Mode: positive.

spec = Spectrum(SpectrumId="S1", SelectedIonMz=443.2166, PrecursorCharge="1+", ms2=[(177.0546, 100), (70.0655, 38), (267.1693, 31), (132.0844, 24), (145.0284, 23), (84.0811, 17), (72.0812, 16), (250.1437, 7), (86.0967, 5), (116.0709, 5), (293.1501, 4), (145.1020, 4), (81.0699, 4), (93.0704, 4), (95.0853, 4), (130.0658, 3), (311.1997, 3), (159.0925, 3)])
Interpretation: Ranked ion formulas (unconfirmed): C24H31N2O6+ 0.53. If right, neutral C24H30N2O6, [M+H]+. If C24H31N2O6+: peaks explained: 293.1501 C15H21N2O4+, 267.1693 C14H23N2O3+, 250.1437 C14H20NO3+, 177.0546 C10H9O3+, 145.1020 C11H13+, 145.0284 C9H5O2+, 116.0709 C5H10NO2+, 86.0967 C5H12N+, 84.0811 C5H10N+, 72.0812 C4H10N+, 70.0655 C4H8N+. tR 3.7 min.

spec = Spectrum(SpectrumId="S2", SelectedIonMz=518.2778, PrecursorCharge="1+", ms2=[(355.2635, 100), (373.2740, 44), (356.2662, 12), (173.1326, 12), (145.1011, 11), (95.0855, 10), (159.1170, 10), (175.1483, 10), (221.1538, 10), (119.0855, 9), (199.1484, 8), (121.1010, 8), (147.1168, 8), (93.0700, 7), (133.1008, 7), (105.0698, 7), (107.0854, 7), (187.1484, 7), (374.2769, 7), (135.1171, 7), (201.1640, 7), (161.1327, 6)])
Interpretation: Small ions: 173.1326 C13H17+, 161.1327 C12H17+, 159.1170 C12H15+, 147.1168 C11H15+, 145.1011 C11H13+, 135.1171 C10H15+, 133.1008 C10H13+, 121.1010 C9H13+, 119.0855 C9H11+, 107.0854 C8H11+, 105.0698 C8H9+, 95.0855 C7H11+, 93.0700 C7H9+. tR 4.4 min.

spec = Spectrum(SpectrumId="S3", SelectedIonMz=324.2164, PrecursorCharge="1+", ms2=[(86.0965, 100, "C5H12N+"), (133.1010, 89, "C10H13+"), (122.0961, 56, "C8H12N+"), (132.1016, 45, "C6H14NO2+"), (175.1117, 37, "C12H15O+"), (105.0699, 36, "C8H9+"), (151.1121, 33, "C10H15O+"), (147.1172, 32, "C11H15+"), (91.0544, 31, "C7H7+"), (131.0857, 30, "C10H11+"), (150.0917, 28, "C9H12NO+"), (84.0809, 21, "C5H10N+"), (193.1226, 21, "C12H17O2+"), (324.2194, 20, "C18H30NO4+ precursor"), (180.1025, 11, "C10H14NO2+"), (149.0965, 10, "C10H13O+"), (70.0653, 10, "C4H8N+"), (168.1027, 10, "C9H14NO2+"), (81.0701, 9, "C6H9+"), (108.0809, 8, "C7H10N+"), (279.1354, 8), (93.0699, 8, "C7H9+")])
Interpretation: Likely JA-L-Ile, CCC=CCC1C(=O)CCC1CC(=O)NC(C(=O)O)C(C)CC or a close isomer (C18H29NO4, [M+H]+). Likely class: Carboxylic acids and derivatives. (p = 0.87). tR 3.3 min.
Candidates for C18H29NO4 [M+H]+, with the chance of each: 0.87 JA-L-Ile, CCC=CCC1C(=O)CCC1CC(=O)NC(C(=O)O)C(C)CC; 0.03 CCC=CCC1C(=O)CCC1CC(=O)NC(CC(C)C)C(=O)O; 0.10 not listed

spec = Spectrum(SpectrumId="S4", SelectedIonMz=360.2759, PrecursorCharge="1+", ms2=[(60.0448, 100, "C2H6NO+"), (142.1226, 23, "C8H16NO+"), (360.2714, 23, "C19H38NO5+ precursor"), (187.1327, 21, "C10H19O3+"), (130.1225, 20, "C7H16NO+"), (173.1171, 20, "C9H17O3+"), (342.2612, 17), (341.2476, 16), (160.1329, 15, "C8H18NO2+"), (81.0700, 8, "C6H9+"), (228.1598, 7, "C12H22NO3+"), (109.1011, 7, "C8H13+"), (133.1013, 7, "C10H13+"), (121.1011, 6, "C9H13+"), (95.0856, 6, "C7H11+"), (71.0858, 6, "C5H11+"), (155.1067, 6, "C9H15O2+"), (193.1223, 5, "C12H17O2+"), (105.0699, 5, "C8H9+"), (107.0856, 5, "C8H11+"), (225.1479, 5), (173.1311, 5)])
Interpretation: Likely formula C19H37NO5 ([M+H]+, ion C19H38NO5+). (p = 0.82). tR 4.2 min.

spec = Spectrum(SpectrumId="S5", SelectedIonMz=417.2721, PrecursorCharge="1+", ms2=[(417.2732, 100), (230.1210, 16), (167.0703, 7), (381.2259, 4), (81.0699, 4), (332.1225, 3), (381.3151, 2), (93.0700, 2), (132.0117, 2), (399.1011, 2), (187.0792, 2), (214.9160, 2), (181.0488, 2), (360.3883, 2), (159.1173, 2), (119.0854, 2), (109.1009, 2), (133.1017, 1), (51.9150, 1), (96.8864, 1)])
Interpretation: Composition C22H38N2NaO4+; not identified further. This ion alone may not settle the call. tR 4.5 min.

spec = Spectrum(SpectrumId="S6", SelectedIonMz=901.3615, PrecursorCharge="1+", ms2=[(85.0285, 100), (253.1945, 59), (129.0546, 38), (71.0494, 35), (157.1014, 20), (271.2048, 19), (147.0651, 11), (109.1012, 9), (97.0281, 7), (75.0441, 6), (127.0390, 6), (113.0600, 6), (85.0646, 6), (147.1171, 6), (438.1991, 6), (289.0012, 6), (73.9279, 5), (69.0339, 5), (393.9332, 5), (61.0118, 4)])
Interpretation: Small ions: 157.1014 C12H13+, 147.1171 C11H15+, 129.0546 C6H9O3+, 127.0390 C6H7O3+, 113.0600 C6H9O2+, 109.1012 C8H13+, 85.0285 C4H5O2+, 75.0441 C3H7O2+, 71.0494 C4H7O+, 69.0339 C4H5O+. tR 4.2 min.

spec = Spectrum(SpectrumId="S7", SelectedIonMz=435.3219, PrecursorCharge="1+", ms2=[(435.3231, 100, "C25H43N2O4+ precursor"), (374.3059, 32, "C24H40NO2+ loss of CH3NO2"), (84.0809, 28, "C5H10N+"), (390.3009, 15, "C24H40NO3+ loss of CH3NO"), (306.2418, 8, "C19H32NO2+"), (81.0700, 7, "C6H9+"), (140.0698, 6, "C7H10NO2+"), (372.2894, 6, "C24H38NO2+ loss of CH5NO2"), (95.0855, 6, "C7H11+"), (308.2585, 5, "C19H34NO2+"), (150.1274, 5, "C10H16N+"), (69.0702, 5, "C5H9+"), (147.1170, 4, "C11H15+"), (83.0856, 4, "C6H11+"), (391.3345, 4), (171.1176, 4, "C13H15+"), (292.2280, 4, "C18H30NO2+"), (406.2401, 4), (349.9520, 4), (179.0777, 3), (107.0853, 3, "C8H11+"), (87.8981, 3)])
Interpretation: Tentative composition C25H43N2O4+. (p = 0.89). tR 4.7 min.

spec = Spectrum(SpectrumId="S8", SelectedIonMz=377.1356, PrecursorCharge="1+", ms2=[(377.1361, 100, "C21H22NaO5+ precursor"), (257.0785, 8, "C13H14NaO4+"), (275.1285, 8, "C16H19O4+"), (293.1399, 7), (93.0701, 6, "C7H9+"), (291.1954, 5), (139.1115, 5, "C9H15O+"), (79.0546, 5, "C6H7+"), (95.0853, 5, "C7H11+"), (57.0703, 5, "C4H9+"), (173.1337, 4), (84.0585, 4), (60.9648, 4)])
Interpretation: Tentatively isoxanthohumol, COc1cc(O)c(CC=C(C)C)c2c1C(=O)CC(c1ccc(O)cc1)O2 or a related isomer (C21H22O5, [M+Na]+). Likely class: Flavonoids. (p = 0.55). tR 4.8 min.
Candidates for C21H22O5 [M+Na]+, with the chance of each: 0.33 isoxanthohumol, COc1cc(O)c(CC=C(C)C)c2c1C(=O)CC(c1ccc(O)cc1)O2; 0.67 not listed

spec = Spectrum(SpectrumId="S9", SelectedIonMz=433.3307, PrecursorCharge="1+", ms2=[(273.2210, 100, "C19H29O+"), (255.2107, 43, "C19H27+"), (415.3214, 19, "C27H43O3+ loss of H2O"), (433.3323, 13, "C27H45O4+ precursor"), (161.1322, 11, "C12H17+"), (274.2255, 10), (357.2788, 7, "C24H37O2+ loss of C3H8O2"), (159.1170, 6, "C12H15+"), (147.1170, 6, "C11H15+"), (173.1330, 5, "C13H17+"), (256.2147, 5), (85.0652, 4, "C5H9O+")])
Interpretation: Tentatively Barbourgenin, CC1C2C(CC3C4CCC5CC(O)CCC5(C)C4CCC32C)OC12CCC(CO)CO2 or a related isomer (C27H44O4, [M+H]+). (p = 0.50). tR 7.0 min.

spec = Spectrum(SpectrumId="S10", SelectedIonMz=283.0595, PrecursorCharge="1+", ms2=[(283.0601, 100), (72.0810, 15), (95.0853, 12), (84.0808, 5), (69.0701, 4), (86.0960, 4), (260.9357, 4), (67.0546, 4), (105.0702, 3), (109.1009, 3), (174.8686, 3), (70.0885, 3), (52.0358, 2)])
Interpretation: Ranked ion formulas (unconfirmed): C8H15N2O7S+ 0.47. Small ions: 105.0702 C8H9+, 95.0853 C7H11+, 86.0960 C5H12N+, 84.0808 C5H10N+, 72.0810 C4H10N+, 69.0701 C5H9+, 67.0546 C5H7+. tR 4.5 min.

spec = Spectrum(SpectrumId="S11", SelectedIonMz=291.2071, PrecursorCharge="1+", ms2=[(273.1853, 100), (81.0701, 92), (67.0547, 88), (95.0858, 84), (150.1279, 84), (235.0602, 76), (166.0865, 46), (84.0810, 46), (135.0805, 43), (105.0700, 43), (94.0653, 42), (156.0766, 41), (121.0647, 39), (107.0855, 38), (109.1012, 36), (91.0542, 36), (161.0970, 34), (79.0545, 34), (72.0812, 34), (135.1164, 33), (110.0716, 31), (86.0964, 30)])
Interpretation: Small ions: 150.1279 C10H16N+, 135.1164 C10H15+, 135.0805 C9H11O+, 121.0647 C8H9O+, 109.1012 C8H13+, 107.0855 C8H11+, 105.0700 C8H9+, 95.0858 C7H11+, 94.0653 C6H8N+, 91.0542 C7H7+, 86.0964 C5H12N+, 84.0810 C5H10N+, 81.0701 C6H9+, 79.0545 C6H7+, 72.0812 C4H10N+, 67.0547 C5H7+. tR 3.7 min.

spec = Spectrum(SpectrumId="S12", SelectedIonMz=389.1231, PrecursorCharge="1+", ms2=[(371.1125, 100, "C20H19O7+ loss of H2O"), (104.0707, 60), (161.0600, 58, "C10H9O2+"), (149.0599, 54, "C9H9O2+"), (311.0903, 44, "C18H15O5+ loss of C2H6O3"), (203.0701, 41, "C12H11O3+"), (195.0656, 33, "C10H11O4+"), (353.2472, 28), (86.0602, 16), (204.1594, 13), (371.2564, 13), (137.0596, 10, "C8H9O2+"), (119.0855, 10, "C9H11+"), (107.0855, 10, "C8H11+"), (372.1161, 10), (181.0493, 10, "C9H9O4+"), (179.1062, 10, "C11H15O2+"), (109.1012, 9, "C8H13+"), (153.0548, 9, "C8H9O3+"), (86.0965, 9), (95.0855, 9, "C7H11+"), (175.0750, 9, "C11H11O2+")])
Interpretation: Likely formula C20H20O8 ([M+H]+, ion C20H21O8+). (p = 0.90). tR 3.8 min.

spec = Spectrum(SpectrumId="S13", SelectedIonMz=400.1394, PrecursorCharge="1+", ms2=[(400.1396, 100, "C21H22NO7+ precursor"), (234.1491, 67), (107.0492, 40, "C7H7O+"), (339.1227, 34, "C20H19O5+ loss of CH3NO2"), (235.1521, 31), (236.1548, 22), (84.0809, 22, "C5H10N+"), (356.1508, 21, "C20H22NO5+ loss of CO2"), (285.0758, 21, "C16H13O5+"), (86.0964, 20, "C5H12N+"), (355.0869, 19), (373.0966, 16), (179.0336, 15, "C9H7O4+"), (354.1340, 15, "C20H20NO5+ loss of CH2O2"), (72.0811, 15, "C4H10N+"), (233.0810, 14, "C13H13O4+"), (116.0706, 14, "C5H10NO2+"), (70.0653, 9, "C4H8N+"), (159.0915, 9), (311.0901, 9, "C18H15O5+ loss of C3H7NO2"), (218.0814, 6, "C12H12NO3+"), (176.1067, 5, "C11H14NO+")])
Interpretation: Likely formula C21H21NO7 ([M+H]+, ion C21H22NO7+). Likely class: Flavonoids. This scan alone may not settle the call. (p = 0.81). tR 3.3 min.
Candidates for C21H21NO7 [M+H]+, with the chance of each: 0.12 O=C1CC(c2ccc(O)cc2)Oc2cc(O)c(CN3CCCC3C(=O)O)c(O)c21 (in silico); 0.88 not listed

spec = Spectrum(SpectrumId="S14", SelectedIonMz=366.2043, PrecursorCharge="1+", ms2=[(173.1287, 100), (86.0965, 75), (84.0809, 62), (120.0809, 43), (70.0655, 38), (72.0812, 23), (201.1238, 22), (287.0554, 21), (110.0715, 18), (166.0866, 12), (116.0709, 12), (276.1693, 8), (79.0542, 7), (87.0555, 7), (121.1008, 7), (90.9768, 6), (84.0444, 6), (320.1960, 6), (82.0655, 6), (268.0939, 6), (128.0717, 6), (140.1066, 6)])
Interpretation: Ranked ion formulas (unconfirmed): C15H32N3O5S+ 0.42. Small ions: 173.1287 C8H17N2O2+, 121.1008 C9H13+, 120.0809 C8H10N+, 116.0709 C5H10NO2+, 87.0555 C3H7N2O+, 86.0965 C5H12N+, 84.0809 C5H10N+, 84.0444 C4H6NO+, 82.0655 C5H8N+, 79.0542 C6H7+, 72.0812 C4H10N+, 70.0655 C4H8N+. tR 3.0 min.

spec = Spectrum(SpectrumId="S15", SelectedIonMz=302.1955, PrecursorCharge="1+", ms2=[(180.1018, 100), (284.1857, 95, "C15H26NO4+ loss of H2O"), (266.1755, 34, "C15H24NO3+ loss of 2 H2O"), (252.1602, 31, "C14H22NO3+ loss of CH6O2"), (124.0758, 28, "C7H10NO+"), (227.1278, 24, "C12H19O4+ loss of C3H9NO"), (84.0809, 11, "C5H10N+"), (191.1063, 9, "C12H15O2+"), (270.1703, 9, "C14H24NO4+ loss of CH4O"), (95.0857, 8, "C7H11+"), (285.1882, 8), (109.1016, 8, "C8H13+"), (121.1014, 8, "C9H13+"), (138.0921, 7, "C8H12NO+"), (81.0703, 7, "C6H9+"), (271.1468, 7), (83.0620, 6), (135.1170, 6, "C10H15+"), (110.0717, 6), (111.0441, 6, "C6H7O2+")])
Interpretation: Likely formula C15H27NO5 ([M+H]+, ion C15H28NO5+). (p = 0.74). tR 3.8 min.

spec = Spectrum(SpectrumId="S16", SelectedIonMz=423.1679, PrecursorCharge="1+", ms2=[(423.1678, 100, "C22H28KN2O4+ precursor"), (140.0683, 27), (84.0808, 21, "C5H10N+"), (70.0654, 18, "C4H8N+"), (116.0711, 15, "C5H10NO2+"), (86.0965, 8, "C5H12N+"), (110.0713, 7), (72.0811, 7, "C4H10N+"), (386.8651, 6), (156.0772, 6), (107.0489, 5, "C7H7O+"), (366.9712, 5), (137.0608, 4), (196.8587, 4), (158.8929, 4), (80.0871, 4), (72.0980, 4), (60.0120, 4)])
Interpretation: Likely formula C22H28N2O4 ([M+K]+, ion C22H28KN2O4+). This ion alone may not settle the call. (p = 0.87). tR 3.6 min.

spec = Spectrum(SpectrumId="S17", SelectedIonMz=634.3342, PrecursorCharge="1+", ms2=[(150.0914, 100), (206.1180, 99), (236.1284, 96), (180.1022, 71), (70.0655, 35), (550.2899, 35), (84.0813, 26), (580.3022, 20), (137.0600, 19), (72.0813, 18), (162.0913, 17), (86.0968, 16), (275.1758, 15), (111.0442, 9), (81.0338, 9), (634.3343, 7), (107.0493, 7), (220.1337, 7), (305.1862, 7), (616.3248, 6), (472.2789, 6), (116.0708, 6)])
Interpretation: Ranked ion formulas (unconfirmed): C30H53NO11P+ 0.75; C35H49NNaO8+ 0.16. If right, neutral C30H52NO11P, [M+H]+. If C30H53NO11P+: fragment formulas: 616.3248 C30H51NO10P+, 580.3022 C30H47NO8P+, 305.1862 C15H30O4P+, 275.1758 C14H28O3P+, 236.1284 C13H18NO3+, 220.1337 C13H18NO2+, 206.1180 C12H16NO2+, 180.1022 C10H14NO2+, 162.0913 C10H12NO+, 150.0914 C9H12NO+, 137.0600 C8H9O2+, 116.0708 C5H10NO2+, 111.0442 C6H7O2+, 107.0493 C7H7O+, 86.0968 C5H12N+, 84.0813 C5H10N+, 81.0338 C5H5O+, 72.0813 C4H10N+, 70.0655 C4H8N+. Mass differences fit 3 H2O to 580.3022. tR 2.9 min.

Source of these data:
Source: Mus musculus
Mass spectrometer: Q Exactive
Preparation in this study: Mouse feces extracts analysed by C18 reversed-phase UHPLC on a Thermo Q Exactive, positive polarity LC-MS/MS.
Medium: normal chow diet
Material: feces
Genotype: Fpr1 knockout
Project: SEED - Fpr1
